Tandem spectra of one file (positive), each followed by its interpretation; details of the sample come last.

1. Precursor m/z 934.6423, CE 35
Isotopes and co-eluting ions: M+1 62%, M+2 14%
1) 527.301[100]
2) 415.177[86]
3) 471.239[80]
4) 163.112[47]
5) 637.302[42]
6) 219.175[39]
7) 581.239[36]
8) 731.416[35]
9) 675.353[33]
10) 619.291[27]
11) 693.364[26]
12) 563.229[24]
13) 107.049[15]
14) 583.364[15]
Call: Tentatively CC(C)(C)c1cc(CCC(=O)OCC(CO)(COC(=O)CCc2cc(C(C)(C)C)c(O)c(C(C)(C)C)c2)COC(=O)CCc2cc(C(C)(C)C)c(O)c(C(C)(C)C)c2)cc(C(C)(C)C)c1O (C56H84O10, [M+NH4]+). Confidence 0.53. RT 224 s.
Structure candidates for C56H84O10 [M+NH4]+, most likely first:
  0.53 CC(C)(C)c1cc(CCC(=O)OCC(CO)(COC(=O)CCc2cc(C(C)(C)C)c(O)c(C(C)(C)C)c2)COC(=O)CCc2cc(C(C)(C)C)c(O)c(C(C)(C)C)c2)cc(C(C)(C)C)c1O
  0.47 none of these
Fragment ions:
  107.049: C7H7O+
  163.112: C11H15O+
  219.175: C15H23O+
  415.177: C23H27O7+
  471.239: C27H35O7+
  527.301: C31H43O7+
  581.239: C32H37O10+
  583.364: C35H51O7+
  637.302: C36H45O10+
  693.364: C40H53O10+

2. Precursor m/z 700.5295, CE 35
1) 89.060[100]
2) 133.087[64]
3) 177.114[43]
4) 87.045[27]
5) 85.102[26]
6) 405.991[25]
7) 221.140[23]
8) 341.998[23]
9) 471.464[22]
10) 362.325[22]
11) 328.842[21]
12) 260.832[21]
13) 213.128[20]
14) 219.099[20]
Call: Tentative composition C39H72NO9+. What was isolated is the M+2 isotope of that ion. Confidence 0.56. The spectrum may be mixed. RT 224 s.

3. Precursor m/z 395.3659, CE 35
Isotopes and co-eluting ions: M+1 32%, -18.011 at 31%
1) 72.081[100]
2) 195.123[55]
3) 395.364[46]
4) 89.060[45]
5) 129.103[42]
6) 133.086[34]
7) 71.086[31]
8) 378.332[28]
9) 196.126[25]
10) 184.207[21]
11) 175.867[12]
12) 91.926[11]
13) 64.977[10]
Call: Fragments with one fitting formula: 129.103 C6H13N2O+, 89.060 C4H9O2+, 72.081 C4H10N+, 71.086 C5H11+. Possible markers: 89.060 (polyethylene glycol unit). RT 223 s.

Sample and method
Species: Homo sapiens
Instrument: Obitrap ID-X Tribrid
This injection: material: tibial bone; decomposition stage: Skeletonised; clinical group: deceased body donor; time: 219 days post-mortem; method: reversed-phase C18, positive ESI, lipidomics
Project: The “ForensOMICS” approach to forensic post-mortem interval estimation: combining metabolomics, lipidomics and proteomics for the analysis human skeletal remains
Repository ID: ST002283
